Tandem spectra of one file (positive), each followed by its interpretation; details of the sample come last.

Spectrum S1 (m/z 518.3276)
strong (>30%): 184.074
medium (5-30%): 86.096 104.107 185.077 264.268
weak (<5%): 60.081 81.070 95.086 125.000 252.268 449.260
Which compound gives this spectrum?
C26H49NO7P+; most likely C26H48NO7P as [M+H]+. No structure assigned. Estimated probability 0.87. Eluted at 5.0 min.
Peak formulas, by exact mass: 86.096 C5H12N+; 104.107 C5H14NO+; 125.000 C2H6O4P+; 184.074 C5H15NO4P+; 264.268 C18H34N+

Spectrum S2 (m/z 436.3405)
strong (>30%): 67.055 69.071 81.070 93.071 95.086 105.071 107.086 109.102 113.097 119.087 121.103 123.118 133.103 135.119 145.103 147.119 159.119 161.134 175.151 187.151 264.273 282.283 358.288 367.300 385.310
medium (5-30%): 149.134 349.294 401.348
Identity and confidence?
Ion formula probably C26H46NO4+. Eluted at 5.0 min.

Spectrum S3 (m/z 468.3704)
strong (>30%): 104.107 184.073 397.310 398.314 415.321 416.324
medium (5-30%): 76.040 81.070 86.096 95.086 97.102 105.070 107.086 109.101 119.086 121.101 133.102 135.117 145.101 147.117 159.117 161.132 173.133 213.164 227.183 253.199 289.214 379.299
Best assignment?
Fragments with one fitting formula: 173.133 C13H17+, 161.132 C12H17+, 159.117 C12H15+, 147.117 C11H15+, 145.101 C11H13+, 135.117 C10H15+, 133.102 C10H13+, 121.101 C9H13+, 119.086 C9H11+, 109.101 C8H13+, 107.086 C8H11+, 105.070 C8H9+, 104.107 C5H14NO+, 97.102 C7H13+, 95.086 C7H11+, 86.096 C5H12N+, 81.070 C6H9+, 76.040 C2H6NO2+. Commonly read as 104.107 (choline), though other structures fit. Eluted at 5.1 min.

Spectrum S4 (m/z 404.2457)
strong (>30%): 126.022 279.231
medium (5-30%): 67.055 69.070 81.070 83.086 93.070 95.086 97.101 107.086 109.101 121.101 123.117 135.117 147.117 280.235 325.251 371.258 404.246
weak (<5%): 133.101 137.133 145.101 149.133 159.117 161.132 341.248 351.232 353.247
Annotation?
A weak lead: FA 18:2;O amide of taurine, C20H37NO5S, [M+H]+. Estimated probability 0.67. Eluted at 5.0 min.
Peak formulas, by exact mass: 67.055 C5H7+; 69.070 C5H9+; 81.070 C6H9+; 83.086 C6H11+; 93.070 C7H9+; 95.086 C7H11+; 97.101 C7H13+; 107.086 C8H11+; 109.101 C8H13+; 121.101 C9H13+; 123.117 C9H15+; 126.022 C2H8NO3S+; 135.117 C10H15+; 147.117 C11H15+; 149.133 C11H17+; 161.132 C12H17+; 279.231 C18H31O2+; 404.246 C20H38NO5S+ precursor

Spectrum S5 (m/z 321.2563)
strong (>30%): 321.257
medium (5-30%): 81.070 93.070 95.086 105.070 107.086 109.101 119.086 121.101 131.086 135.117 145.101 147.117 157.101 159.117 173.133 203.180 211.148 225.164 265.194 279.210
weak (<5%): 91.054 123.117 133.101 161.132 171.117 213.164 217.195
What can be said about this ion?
Ion formula probably C24H33+. Estimated probability 0.56. Eluted at 5.0 min.
Peak formulas, by exact mass: 81.070 C6H9+; 91.054 C7H7+; 93.070 C7H9+; 95.086 C7H11+; 105.070 C8H9+; 107.086 C8H11+; 109.101 C8H13+; 119.086 C9H11+; 121.101 C9H13+; 123.117 C9H15+; 131.086 C10H11+; 133.101 C10H13+; 135.117 C10H15+; 145.101 C11H13+; 147.117 C11H15+; 157.101 C12H13+; 159.117 C12H15+; 161.132 C12H17+; 171.117 C13H15+; 173.133 C13H17+; 203.180 C15H23+; 211.148 C16H19+; 213.164 C16H21+; 217.195 C16H25+; 225.164 C17H21+; 265.194 C20H25+; 279.210 C21H27+; 321.257 C24H33+ precursor

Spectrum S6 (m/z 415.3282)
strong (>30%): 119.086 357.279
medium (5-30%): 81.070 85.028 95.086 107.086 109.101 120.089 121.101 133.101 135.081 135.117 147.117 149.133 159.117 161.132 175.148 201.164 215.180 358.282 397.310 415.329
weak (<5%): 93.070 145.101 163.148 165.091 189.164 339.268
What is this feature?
Fragments with one fitting formula: 161.132 C12H17+, 159.117 C12H15+, 149.133 C11H17+, 147.117 C11H15+, 135.117 C10H15+, 133.101 C10H13+, 121.101 C9H13+, 119.086 C9H11+, 109.101 C8H13+, 107.086 C8H11+, 95.086 C7H11+, 85.028 C4H5O2+, 81.070 C6H9+. Eluted at 5.0 min.

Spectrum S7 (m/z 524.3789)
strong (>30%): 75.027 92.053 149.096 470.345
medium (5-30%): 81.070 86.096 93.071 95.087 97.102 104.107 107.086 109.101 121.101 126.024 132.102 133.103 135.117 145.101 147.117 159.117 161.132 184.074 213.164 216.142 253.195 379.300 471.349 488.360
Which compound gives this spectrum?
C30H54NO4S+; most likely C30H53NO4S as [M+H]+. No structure assigned. This scan alone may not settle the call. Estimated probability 0.89. Eluted at 5.1 min.
Peak formulas, by exact mass: 75.027 C3H7S+; 81.070 C6H9+; 86.096 C5H12N+; 92.053 C3H10NS+; 93.071 C7H9+; 95.087 C7H11+; 97.102 C7H13+; 104.107 C5H14NO+; 107.086 C8H11+; 109.101 C8H13+; 121.101 C9H13+; 132.102 C6H14NO2+; 135.117 C10H15+; 145.101 C11H13+; 147.117 C11H15+; 149.096 C10H13O+; 159.117 C12H15+; 161.132 C12H17+; 184.074 C9H12O4+•; 213.164 C16H21+; 216.142 C11H22NOS+; 253.195 C19H25+; 379.300 C27H39O+; 470.345 C30H48NOS+
Structure candidates for C30H53NO4S [M+H]+, most likely first: 17% CSCCNC(=O)C(C)CCCC(C)C1CCC2C3C(O)CC4CC(O)CCC4(C)C3CC(O)C12C (in silico); 83% other

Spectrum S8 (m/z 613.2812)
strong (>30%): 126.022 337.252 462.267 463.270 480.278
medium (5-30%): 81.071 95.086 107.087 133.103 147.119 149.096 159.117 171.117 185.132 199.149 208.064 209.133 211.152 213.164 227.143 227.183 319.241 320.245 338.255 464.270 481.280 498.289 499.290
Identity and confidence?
Tentatively 3-Sulfocholyltaurine, CC(CCC(=O)NCCS(=O)(=O)O)C1CCC2C3C(O)CC4CC(OS(=O)(=O)O)CCC4(C)C3CC(O)C12C or a related isomer (C26H45NO10S2, [M+NH4]+). Class: Steroids and steroid derivatives. Estimated probability 0.52. Eluted at 5.1 min.
Peak formulas, by exact mass: 81.071 C6H9+; 95.086 C7H11+; 126.022 C2H8NO3S+; 149.096 C10H13O+; 159.117 C12H15+; 171.117 C13H15+; 185.132 C14H17+; 199.149 C15H19+; 208.064 C7H14NO4S+; 211.152 C13H23S+; 213.164 C16H21+; 227.143 C16H19O+; 227.183 C14H27S+; 462.267 C22H40NO9+; 498.289 C23H48NO6S2+
Structure candidates for C26H45NO10S2 [M+NH4]+, most likely first: 28% 3-Sulfocholyltaurine, CC(CCC(=O)NCCS(=O)(=O)O)C1CCC2C3C(O)CC4CC(OS(=O)(=O)O)CCC4(C)C3CC(O)C12C; 14% CC(CCC(=O)NCCS(=O)(=O)O)C1CCC2C3C(OS(=O)(=O)O)CC4CC(O)CCC4(C)C3CC(O)C12C; 3% CC(CCC(=O)NCCS(=O)(=O)O)C1CCC2C3C(O)CC4CC(O)CCC4(C)C3CC(OS(=O)(=O)O)C12C (in silico); 55% other

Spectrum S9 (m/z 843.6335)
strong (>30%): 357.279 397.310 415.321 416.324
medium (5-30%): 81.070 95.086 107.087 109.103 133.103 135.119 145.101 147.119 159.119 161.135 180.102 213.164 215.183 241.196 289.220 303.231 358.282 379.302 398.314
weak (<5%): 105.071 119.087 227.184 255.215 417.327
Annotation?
Fragments with one fitting formula: 145.101 C11H13+, 95.086 C7H11+, 81.070 C6H9+. Eluted at 5.1 min.

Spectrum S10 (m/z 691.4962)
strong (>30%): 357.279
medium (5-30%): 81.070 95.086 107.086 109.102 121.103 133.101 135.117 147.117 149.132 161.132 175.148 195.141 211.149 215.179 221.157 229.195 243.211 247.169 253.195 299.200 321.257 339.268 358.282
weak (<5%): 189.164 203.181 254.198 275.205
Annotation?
Fragments with one fitting formula: 161.132 C12H17+, 149.132 C11H17+, 147.117 C11H15+, 135.117 C10H15+, 133.101 C10H13+, 107.086 C8H11+, 95.086 C7H11+, 81.070 C6H9+. Eluted at 5.1 min.

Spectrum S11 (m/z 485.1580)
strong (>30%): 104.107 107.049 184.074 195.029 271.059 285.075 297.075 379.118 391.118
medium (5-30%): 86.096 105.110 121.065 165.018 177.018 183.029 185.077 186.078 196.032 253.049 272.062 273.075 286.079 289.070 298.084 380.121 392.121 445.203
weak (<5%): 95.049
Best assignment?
Fragments with one fitting formula: 104.107 C5H14NO+, 86.096 C5H12N+. Commonly read as 104.107 (choline), though other structures fit. Eluted at 5.1 min.

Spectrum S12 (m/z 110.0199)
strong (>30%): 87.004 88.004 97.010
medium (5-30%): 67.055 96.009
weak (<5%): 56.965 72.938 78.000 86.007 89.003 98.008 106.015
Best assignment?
Likely magnesium adduct ion: MgC2H4N3O+. This scan alone may not settle the call. Estimated probability 0.89. Eluted at 5.0 min.

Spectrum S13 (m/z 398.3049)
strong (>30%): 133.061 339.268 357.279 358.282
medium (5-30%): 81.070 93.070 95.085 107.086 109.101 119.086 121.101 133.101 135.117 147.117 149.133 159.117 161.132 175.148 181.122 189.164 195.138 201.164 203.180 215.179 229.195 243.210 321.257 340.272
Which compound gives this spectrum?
Ion formula probably C26H40NO2+. Estimated probability 0.65. Eluted at 5.0 min.
Peak formulas, by exact mass: 81.070 C6H9+; 93.070 C7H9+; 95.085 C7H11+; 107.086 C8H11+; 109.101 C8H13+; 119.086 C9H11+; 121.101 C9H13+; 133.101 C10H13+; 135.117 C10H15+; 147.117 C11H15+; 149.133 C11H17+; 159.117 C12H15+; 161.132 C12H17+; 175.148 C13H19+; 181.122 C11H17O2+; 189.164 C14H21+; 195.138 C12H19O2+; 201.164 C15H21+; 203.180 C15H23+; 215.179 C16H23+; 229.195 C17H25+; 243.210 C18H27+; 321.257 C24H33+; 339.268 C24H35O+; 357.279 C24H37O2+
Structure candidates for C26H43NO4 [M+H-2H2O]+, most likely first: 10% CC(=O)NC1CC2CC(O)CCC2(C)C2CCC3(C)C(C(C)CCC(=O)O)CCC3C12; 7% CC(=O)NC1CCC2(C)C(C1)CC(O)C1C2CCC2(C)C(C(C)CCC(=O)O)CCC12 (in silico); 83% other

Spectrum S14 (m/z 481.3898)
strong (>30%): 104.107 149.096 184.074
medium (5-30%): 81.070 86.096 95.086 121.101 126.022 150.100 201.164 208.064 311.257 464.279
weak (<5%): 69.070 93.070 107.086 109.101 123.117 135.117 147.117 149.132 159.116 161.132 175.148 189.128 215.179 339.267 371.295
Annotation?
Fragments with one fitting formula: 121.101 C9H13+, 104.107 C5H14NO+, 95.086 C7H11+, 86.096 C5H12N+, 81.070 C6H9+. Commonly read as 104.107 (choline), though other structures fit. Eluted at 5.1 min.

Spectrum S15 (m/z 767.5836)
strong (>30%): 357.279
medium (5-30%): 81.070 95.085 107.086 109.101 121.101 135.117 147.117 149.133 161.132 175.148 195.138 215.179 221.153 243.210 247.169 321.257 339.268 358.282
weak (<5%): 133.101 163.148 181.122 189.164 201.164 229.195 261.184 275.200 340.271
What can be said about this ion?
Tentatively CC(CCC(=O)OC1CCC2(C)C(CCC3C2CC(O)C2(C)C(C(C)CCC(=O)O)CCC32)C1)C1CCC2C3CCC4CC(O)CCC4(C)C3CC(O)C12C or a related isomer (C48H78O7, [M+H]+). Class: Steroids and steroid derivatives. Estimated probability 0.52. Eluted at 5.0 min.
Peak formulas, by exact mass: 81.070 C6H9+; 95.085 C7H11+; 107.086 C8H11+; 109.101 C8H13+; 121.101 C9H13+; 135.117 C10H15+; 147.117 C11H15+; 149.133 C11H17+; 161.132 C12H17+; 175.148 C13H19+; 189.164 C14H21+; 195.138 C12H19O2+; 201.164 C15H21+; 215.179 C16H23+; 221.153 C14H21O2+; 229.195 C17H25+; 243.210 C18H27+; 247.169 C16H23O2+; 261.184 C17H25O2+; 275.200 C18H27O2+; 321.257 C24H33+; 339.268 C24H35O+; 357.279 C24H37O2+
Structure candidates for C48H78O7 [M+H]+, most likely first: 12% CC(CCC(=O)OC1CCC2(C)C(C1)CC(O)C1C2CCC2(C)C(C(C)CCC(=O)O)CCC12)C1CCC2C3C(O)CC4CC(O)CCC4(C)C3CCC12C; 8% CC(CCC(=O)OC1CCC2(C)C(CCC3C2CC(O)C2(C)C(C(C)CCC(=O)O)CCC32)C1)C1CCC2C3CCC4CC(O)CCC4(C)C3CC(O)C12C; 3% CC(CCC(=O)O)C1CCC2C3C(O)CC4CC(OC(=O)CCC(C)C5CCC6C7CCC8CC(O)CCC8(C)C7CC(O)C56C)CCC4(C)C3CCC12C; 3% CC(CCC(=O)OC1CCC2(C)C(C1)CC(O)C1C2CCC2(C)C(C(C)CCC(=O)O)CCC12)C1CCC2C3CC(O)C4CC(O)CCC4(C)C3CCC12C; 3% CC(CCC(=O)OC1CC2CC(O)CCC2(C)C2CCC3(C)C(C(C)CCC(=O)O)CCC3C12)C1CCC2C3C(O)CC4CC(O)CCC4(C)C3CCC12C; 71% other

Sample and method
Species: Mus musculus
Mass spectrometer: Q-Exactive
Preparation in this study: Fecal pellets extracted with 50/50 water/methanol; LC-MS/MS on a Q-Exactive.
Dose: 8 weeks
Time: collection 4
Material: feces
Latitude and longitude as deposited: 32.84 N, 117.26 W
Setting: On counter
Genotype: LDLR knockout
Medium: high-fat diet
Treatment: room air control
Cage: 3
Extract: 50/50 water/methanol
Study: Mouse Fecal Metabolites
Accession: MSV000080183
